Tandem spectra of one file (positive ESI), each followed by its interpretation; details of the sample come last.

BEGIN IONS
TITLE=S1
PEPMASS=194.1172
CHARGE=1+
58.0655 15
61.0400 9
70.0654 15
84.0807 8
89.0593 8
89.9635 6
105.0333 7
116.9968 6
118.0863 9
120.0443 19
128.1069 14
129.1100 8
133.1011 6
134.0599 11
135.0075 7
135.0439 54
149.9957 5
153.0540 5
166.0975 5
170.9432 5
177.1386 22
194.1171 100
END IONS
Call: Likely formula C11H15NO2 ([M+H]+, ion C11H16NO2+). Estimated probability 0.82. Observed at 1.3 min.
Peak assignments: 194.1171 C11H16NO2+ (precursor) | 135.0439 C8H7O2+ (loss of C3H9N) | 134.0599 C8H8NO+ (loss of C3H8O) | 133.1011 C10H13+ (loss of CH3NO2) | 128.1069 C7H14NO+ (loss of C4H2O) | 120.0443 C7H6NO+ (loss of C4H10O) | 118.0863 C5H12NO2+ (loss of C6H4) | 105.0333 C7H5O+ (loss of C4H11NO) | 84.0807 C5H10N+ | 70.0654 C4H8N+ | 58.0655 C3H8N+

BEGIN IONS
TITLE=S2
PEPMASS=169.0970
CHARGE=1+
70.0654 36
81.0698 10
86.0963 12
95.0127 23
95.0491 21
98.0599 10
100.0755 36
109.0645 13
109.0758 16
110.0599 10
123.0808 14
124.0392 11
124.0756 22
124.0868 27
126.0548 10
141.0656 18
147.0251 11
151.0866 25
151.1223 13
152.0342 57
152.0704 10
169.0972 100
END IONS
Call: Likely formula C8H12N2O2 ([M+H]+, ion C8H13N2O2+). Estimated probability 0.83. Observed at 1.2 min.
Peak assignments: 169.0972 C8H13N2O2+ (precursor) | 152.0704 C8H10NO2+ (loss of NH3) | 151.0866 C8H11N2O+ (loss of H2O) | 141.0656 C6H9N2O2+ (loss of C2H4) | 126.0548 C6H8NO2+ (loss of C2H5N) | 124.0756 C7H10NO+ (loss of CH3NO) | 124.0392 C6H6NO2+ (loss of C2H7N) | 110.0599 C6H8NO+ (loss of C2H5NO) | 109.0758 C6H9N2+ (loss of C2H4O2) | 109.0645 C7H9O+ (loss of CH4N2O) | 100.0755 C5H10NO+ (loss of C3H3NO) | 98.0599 C5H8NO+ (loss of C3H5NO) | 95.0491 C6H7O+ (loss of C2H6N2O) | 95.0127 C5H3O2+ (loss of C3H10N2) | 86.0963 C5H12N+ (loss of C3HNO2) | 81.0698 C6H9+ (loss of C2H4N2O2) | 70.0654 C4H8N+ (loss of C4H5NO2)
Possible structures for C8H12N2O2 [M+H]+ (probability): N-(3-aminopropyl)furan-2-carboxamide, NCCCNC(=O)c1ccco1: 0.10 | something else: 0.90

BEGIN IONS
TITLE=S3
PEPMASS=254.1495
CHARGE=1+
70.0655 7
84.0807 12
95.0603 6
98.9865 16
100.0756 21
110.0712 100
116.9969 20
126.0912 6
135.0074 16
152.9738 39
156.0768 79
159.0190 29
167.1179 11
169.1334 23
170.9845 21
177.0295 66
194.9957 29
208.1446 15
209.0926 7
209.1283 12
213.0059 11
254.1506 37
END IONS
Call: Likely 2-(hexanoylamino)-3-(1H-imidazol-5-yl)propanoic acid, CCCCCC(=O)NC(Cc1cnc[nH]1)C(=O)O or a close isomer (C12H19N3O3, [M+H]+). Likely class: Carboxylic acids and derivatives. Estimated probability 0.85. Observed at 1.2 min.
Peak assignments: 254.1506 C12H20N3O3+ (precursor) | 209.1283 C11H17N2O2+ (loss of CH3NO) | 209.0926 C10H13N2O3+ (loss of C2H7N) | 208.1446 C11H18N3O+ (loss of CH2O2) | 169.1334 C9H17N2O+ (loss of C3H3NO2) | 167.1179 C9H15N2O+ (loss of C3H5NO2) | 156.0768 C6H10N3O2+ (loss of C6H10O) | 126.0912 C7H12NO+ | 110.0712 C5H8N3+ | 100.0756 C5H10NO+ | 95.0603 C5H7N2+ | 84.0807 C5H10N+ | 70.0655 C4H8N+
Possible structures for C12H19N3O3 [M+H]+ (probability): 2-(hexanoylamino)-3-(1H-imidazol-5-yl)propanoic acid, CCCCCC(=O)NC(Cc1cnc[nH]1)C(=O)O: 0.23 | something else: 0.77

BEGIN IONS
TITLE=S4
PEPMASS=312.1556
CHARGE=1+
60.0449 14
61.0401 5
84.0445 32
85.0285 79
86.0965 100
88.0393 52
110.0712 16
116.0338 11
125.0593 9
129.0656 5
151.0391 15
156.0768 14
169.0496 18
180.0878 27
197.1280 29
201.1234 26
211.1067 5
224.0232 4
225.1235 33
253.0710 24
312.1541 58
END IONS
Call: Small ions: 156.0768 C6H10N3O2+, 116.0338 C4H6NO3+, 110.0712 C5H8N3+, 88.0393 C3H6NO2+, 86.0965 C5H12N+, 85.0285 C4H5O2+, 84.0445 C4H6NO+, 60.0449 C2H6NO+. Often a marker: 110.0712 (histidine immonium), 86.0965 (leucine or isoleucine immonium), 84.0445 (glutamate or glutamine fragment); isomers are possible. No formula scored well. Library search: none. Observed at 1.2 min.

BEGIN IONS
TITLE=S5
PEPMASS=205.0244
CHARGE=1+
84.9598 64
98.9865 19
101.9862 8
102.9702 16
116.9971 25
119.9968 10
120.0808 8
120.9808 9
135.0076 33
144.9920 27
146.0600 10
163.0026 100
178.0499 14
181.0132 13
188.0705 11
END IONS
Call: Likely calcium adduct ion: CaC3H9N4O4+. Estimated probability 0.82. Observed at 1.2 min.

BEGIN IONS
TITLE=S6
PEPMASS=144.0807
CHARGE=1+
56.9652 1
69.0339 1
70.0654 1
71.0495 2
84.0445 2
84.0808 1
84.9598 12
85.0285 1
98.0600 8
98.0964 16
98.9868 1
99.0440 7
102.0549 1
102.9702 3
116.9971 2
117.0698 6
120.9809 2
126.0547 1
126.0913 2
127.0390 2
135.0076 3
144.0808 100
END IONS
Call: Best ion formula, uncertain: C10H10N+. Observed at 1.2 min.

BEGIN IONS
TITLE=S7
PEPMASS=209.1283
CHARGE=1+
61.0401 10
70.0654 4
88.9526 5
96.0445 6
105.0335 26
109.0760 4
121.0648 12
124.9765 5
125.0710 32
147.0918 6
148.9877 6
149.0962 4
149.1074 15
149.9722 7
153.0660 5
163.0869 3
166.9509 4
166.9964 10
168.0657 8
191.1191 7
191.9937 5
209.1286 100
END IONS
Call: Best ion formula, uncertain: C11H17N2O2+. Estimated probability 0.86. Observed at 1.1 min.
Peak assignments: 209.1286 C11H17N2O2+ (precursor) | 163.0869 C9H11N2O+ (loss of C2H6O) | 153.0660 C7H9N2O2+ (loss of C4H8) | 149.1074 C9H13N2+ (loss of C2H4O2) | 149.0962 C10H13O+ (loss of CH4N2O) | 147.0918 C9H11N2+ (loss of C2H6O2) | 125.0710 C6H9N2O+ (loss of C5H8O) | 121.0648 C8H9O+ (loss of C3H8N2O) | 109.0760 C6H9N2+ | 105.0335 C7H5O+ | 96.0445 C5H6NO+ | 70.0654 C4H8N+

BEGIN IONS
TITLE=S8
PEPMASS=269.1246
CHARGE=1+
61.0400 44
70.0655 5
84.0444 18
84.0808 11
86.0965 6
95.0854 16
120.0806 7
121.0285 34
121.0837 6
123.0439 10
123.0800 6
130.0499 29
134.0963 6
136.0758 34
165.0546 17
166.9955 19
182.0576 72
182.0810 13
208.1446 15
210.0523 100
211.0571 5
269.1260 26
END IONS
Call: Best ion formula, uncertain: C14H18N2NaO2+. Another ion of the same compound would help confirm this. Estimated probability 0.59. Observed at 1.2 min.
Peak assignments: 269.1260 C14H18N2NaO2+ (precursor) | 210.0523 C11H9NNaO2+ (loss of C3H9N) | 182.0810 C10H11N2Na+• | 182.0576 C10H9NNaO+ (loss of C4H9NO) | 165.0546 C10H8NNa+• | 136.0758 C8H10NO+ | 134.0963 C9H12N+ | 130.0499 C6H7N2Na+• | 123.0800 C8H11O+ | 123.0439 C7H7O2+ | 121.0285 C7H5O2+ | 120.0806 C8H10N+ | 95.0854 C7H11+ | 86.0965 C5H12N+ | 84.0808 C5H10N+ | 84.0444 C4H6NO+ | 70.0655 C4H8N+

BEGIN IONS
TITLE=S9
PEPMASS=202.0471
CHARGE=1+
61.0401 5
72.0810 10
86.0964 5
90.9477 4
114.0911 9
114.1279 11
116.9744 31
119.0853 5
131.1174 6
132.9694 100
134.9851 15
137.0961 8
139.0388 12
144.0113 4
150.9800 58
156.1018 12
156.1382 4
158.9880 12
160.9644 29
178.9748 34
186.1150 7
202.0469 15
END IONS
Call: Composition C9H9NNaO3+; not identified further. Another ion of the same compound would help confirm this. Much of the strong signal is not assigned to this ion. Observed at 1.2 min.

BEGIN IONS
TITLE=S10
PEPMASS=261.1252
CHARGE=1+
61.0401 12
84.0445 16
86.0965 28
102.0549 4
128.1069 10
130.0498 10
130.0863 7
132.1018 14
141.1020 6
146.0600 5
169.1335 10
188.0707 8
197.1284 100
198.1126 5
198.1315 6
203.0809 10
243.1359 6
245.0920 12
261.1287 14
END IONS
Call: Likely formula C11H20N2O3S ([M+H]+, ion C11H21N2O3S+). Estimated probability 0.73. Observed at 1.2 min.
Peak assignments: 261.1287 C11H21N2O3S+ (precursor) | 198.1126 C10H16NO3+ (loss of CH5NS) | 197.1284 C10H17N2O2+ (loss of CH4OS) | 169.1335 C9H17N2O+ (loss of C2H4O2S) | 146.0600 C9H8NO+ | 141.1020 C7H13N2O+ | 132.1018 C6H14NO2+ | 130.0863 C6H12NO2+ | 130.0498 C5H8NO3+ | 128.1069 C7H14NO+ | 102.0549 C4H8NO2+ | 86.0965 C5H12N+ | 84.0445 C4H6NO+

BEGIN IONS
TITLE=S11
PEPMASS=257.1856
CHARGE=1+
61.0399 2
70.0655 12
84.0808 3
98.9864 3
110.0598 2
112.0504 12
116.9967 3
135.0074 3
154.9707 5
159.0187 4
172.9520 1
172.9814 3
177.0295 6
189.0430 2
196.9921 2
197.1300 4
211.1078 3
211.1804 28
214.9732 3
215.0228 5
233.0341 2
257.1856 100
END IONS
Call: Composition C13H25N2O3+; not identified further. A better scan would help confirm this. Observed at 1.3 min.

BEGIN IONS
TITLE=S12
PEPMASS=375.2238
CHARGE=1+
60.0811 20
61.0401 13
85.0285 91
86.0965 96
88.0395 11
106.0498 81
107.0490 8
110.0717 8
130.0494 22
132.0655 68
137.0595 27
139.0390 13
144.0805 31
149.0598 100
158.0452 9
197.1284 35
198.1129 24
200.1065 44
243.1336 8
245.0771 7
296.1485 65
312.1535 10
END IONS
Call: Small ions: 144.0805 C10H10N+, 139.0390 C7H7O3+, 132.0655 C5H10NO3+, 130.0494 C5H8NO3+, 107.0490 C7H7O+, 106.0498 C3H8NO3+, 88.0395 C3H6NO2+, 86.0965 C5H12N+, 85.0285 C4H5O2+, 60.0811 C3H10N+. Often a marker: 86.0965 (leucine or isoleucine immonium), 85.0285 (the acylcarnitine marker); isomers are possible. Tentative formulas, best first: C16H31N4O6+, score 0.30. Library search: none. Observed at 1.2 min.

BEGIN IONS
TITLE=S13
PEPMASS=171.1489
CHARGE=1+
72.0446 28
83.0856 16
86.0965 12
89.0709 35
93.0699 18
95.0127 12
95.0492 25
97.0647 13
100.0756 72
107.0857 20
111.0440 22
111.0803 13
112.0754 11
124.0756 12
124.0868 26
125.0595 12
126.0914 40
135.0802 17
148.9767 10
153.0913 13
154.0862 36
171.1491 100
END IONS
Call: Likely formula C9H18N2O ([M+H]+, ion C9H19N2O+). Estimated probability 0.76. Observed at 1.2 min.
Peak assignments: 171.1491 C9H19N2O+ (precursor) | 126.0914 C7H12NO+ (loss of C2H7N) | 112.0754 C6H10NO+ (loss of C3H9N) | 111.0803 C7H11O+ (loss of C2H8N2) | 107.0857 C8H11+ (loss of CH8N2O) | 100.0756 C5H10NO+ (loss of C4H9N) | 97.0647 C6H9O+ (loss of C3H10N2) | 93.0699 C7H9+ (loss of C2H10N2O) | 89.0709 C3H9N2O+ (loss of C6H10) | 86.0965 C5H12N+ (loss of C4H7NO) | 83.0856 C6H11+ (loss of C3H8N2O) | 72.0446 C3H6NO+ (loss of C6H13N)

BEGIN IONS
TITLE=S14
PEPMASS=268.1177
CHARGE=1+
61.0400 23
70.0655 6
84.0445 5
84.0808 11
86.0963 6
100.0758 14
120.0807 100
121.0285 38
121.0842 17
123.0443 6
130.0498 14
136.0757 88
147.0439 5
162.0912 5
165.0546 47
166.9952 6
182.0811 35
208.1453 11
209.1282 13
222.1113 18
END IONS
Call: Tentatively O=C(CCCO)NC(Cc1ccc(O)cc1)C(=O)O or a related isomer (C13H17NO5, [M+H]+). Likely class: Carboxylic acids and derivatives. Estimated probability 0.50. Observed at 1.2 min.
Peak assignments: 222.1113 C12H16NO3+ (loss of CH2O2) | 182.0811 C9H12NO3+ (loss of C4H6O2) | 165.0546 C9H9O3+ | 162.0912 C10H12NO+ | 147.0439 C9H7O2+ | 136.0757 C8H10NO+ | 130.0498 C5H8NO3+ | 123.0443 C7H7O2+ | 121.0285 C7H5O2+ | 120.0807 C8H10N+ | 100.0758 C5H10NO+ | 86.0963 C5H12N+ | 84.0808 C5H10N+ | 84.0445 C4H6NO+ | 70.0655 C4H8N+

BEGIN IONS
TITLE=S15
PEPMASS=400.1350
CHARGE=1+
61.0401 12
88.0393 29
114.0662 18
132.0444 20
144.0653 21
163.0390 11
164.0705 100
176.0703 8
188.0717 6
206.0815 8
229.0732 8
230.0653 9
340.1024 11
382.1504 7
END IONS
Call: Tentative formulas, best first: C16H22N3O9+, score 0.56. If C16H22N3O9+: peaks explained: 340.1024 C15H18NO8+, 230.0653 C9H12NO6+, 206.0815 C11H12NO3+, 176.0703 C10H10NO2+, 164.0705 C9H10NO2+, 163.0390 C9H7O3+, 144.0653 C6H10NO3+, 132.0444 C8H6NO+, 114.0662 C4H8N3O+, 88.0393 C3H6NO2+. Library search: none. Observed at 1.3 min.

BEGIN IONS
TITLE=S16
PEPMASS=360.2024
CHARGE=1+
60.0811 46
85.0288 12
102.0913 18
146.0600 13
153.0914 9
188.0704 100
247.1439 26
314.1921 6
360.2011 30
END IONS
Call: Likely formula C17H29NO7 ([M+H]+, ion C17H30NO7+). A better scan would help confirm this. Estimated probability 0.70. Observed at 1.2 min.
Peak assignments: 360.2011 C17H30NO7+ (precursor) | 188.0704 C11H10NO2+ | 153.0914 C9H13O2+ | 146.0600 C9H8NO+ | 102.0913 C5H12NO+ | 85.0288 C4H5O2+ | 60.0811 C3H10N+

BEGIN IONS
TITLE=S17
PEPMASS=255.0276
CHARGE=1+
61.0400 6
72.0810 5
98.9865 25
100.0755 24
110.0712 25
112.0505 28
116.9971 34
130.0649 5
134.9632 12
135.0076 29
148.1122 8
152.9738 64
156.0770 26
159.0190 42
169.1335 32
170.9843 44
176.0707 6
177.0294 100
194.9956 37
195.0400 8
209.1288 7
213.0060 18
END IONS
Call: Small ions: 112.0505 C4H6N3O+, 100.0755 C5H10NO+, 72.0810 C4H10N+. Tentative formulas, best first: C9H8ClN4O3+, score 0.14. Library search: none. Observed at 1.2 min.

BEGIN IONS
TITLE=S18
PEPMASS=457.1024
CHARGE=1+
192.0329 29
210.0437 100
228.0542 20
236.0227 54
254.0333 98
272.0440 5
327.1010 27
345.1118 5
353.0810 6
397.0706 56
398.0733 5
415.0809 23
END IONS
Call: Tentative formulas, best first: C17H21N4O9S+, score 0.13. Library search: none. Observed at 1.3 min.

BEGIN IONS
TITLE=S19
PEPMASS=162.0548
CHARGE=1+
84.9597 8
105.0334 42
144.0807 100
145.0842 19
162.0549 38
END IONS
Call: Composition C9H8NO2+; not identified further. A better scan would help confirm this. Much of the strong signal is not assigned to this ion. Observed at 1.3 min.

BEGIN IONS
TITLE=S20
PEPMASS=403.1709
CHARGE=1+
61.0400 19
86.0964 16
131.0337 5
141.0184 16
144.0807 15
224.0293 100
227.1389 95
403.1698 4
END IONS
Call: Losses from the precursor: C6H8O6 to 227.1389. Small ions: 144.0807 C10H10N+, 141.0184 C6H5O4+, 86.0964 C5H12N+. Often a marker: 86.0964 (leucine or isoleucine immonium); isomers are possible. No formula scored well. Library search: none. Observed at 1.3 min.

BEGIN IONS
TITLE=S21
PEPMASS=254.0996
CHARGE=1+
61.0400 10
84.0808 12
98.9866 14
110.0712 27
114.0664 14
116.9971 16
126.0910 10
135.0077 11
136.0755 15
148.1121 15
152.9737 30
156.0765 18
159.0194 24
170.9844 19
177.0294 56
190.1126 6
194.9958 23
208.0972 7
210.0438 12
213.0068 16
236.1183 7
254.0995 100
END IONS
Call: Composition C10H17NNaO5+; not identified further. Another ion of the same compound would help confirm this. Observed at 1.3 min.

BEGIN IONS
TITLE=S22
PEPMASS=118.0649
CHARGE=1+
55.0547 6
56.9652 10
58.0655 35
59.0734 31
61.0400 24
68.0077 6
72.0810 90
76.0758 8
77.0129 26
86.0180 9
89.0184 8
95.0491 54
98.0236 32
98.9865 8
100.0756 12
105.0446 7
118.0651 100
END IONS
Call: Best ion formula, uncertain: C8H8N+. Observed at 1.3 min.

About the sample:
Sample origin: Homo sapiens
Instrument: Q Exactive
Study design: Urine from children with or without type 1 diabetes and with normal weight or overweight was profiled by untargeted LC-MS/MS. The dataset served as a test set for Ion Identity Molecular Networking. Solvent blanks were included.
Material: urine
Method: C18 RP-UHPLC, positive mode, Q Exactive
Data set: IIN - Seed Urine Data
Keywords: Urine, Diabetes, Human
